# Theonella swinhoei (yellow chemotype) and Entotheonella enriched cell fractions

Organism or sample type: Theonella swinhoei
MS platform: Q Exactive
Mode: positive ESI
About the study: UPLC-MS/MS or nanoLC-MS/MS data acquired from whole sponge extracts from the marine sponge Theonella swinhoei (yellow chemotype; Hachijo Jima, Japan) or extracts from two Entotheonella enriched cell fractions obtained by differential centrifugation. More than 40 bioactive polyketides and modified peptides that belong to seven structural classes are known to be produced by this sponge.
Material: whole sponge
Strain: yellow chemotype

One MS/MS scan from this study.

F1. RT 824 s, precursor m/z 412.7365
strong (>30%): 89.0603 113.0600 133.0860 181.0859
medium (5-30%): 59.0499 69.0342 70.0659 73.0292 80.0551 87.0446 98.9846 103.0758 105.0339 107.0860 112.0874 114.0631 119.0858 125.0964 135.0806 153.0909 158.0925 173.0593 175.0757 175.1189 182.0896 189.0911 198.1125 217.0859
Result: Low-mass fragments fit 135.0806 C9H11O+, 125.0964 C8H13O+, 119.0858 C9H11+, 113.0600 C6H9O2+, 112.0874 C5H10N3+, 107.0860 C8H11+, 103.0758 C5H11O2+, 89.0603 C4H9O2+, 87.0446 C4H7O2+, 73.0292 C3H5O2+, 70.0659 C4H8N+, 69.0342 C4H5O+, 59.0499 C3H7O+.
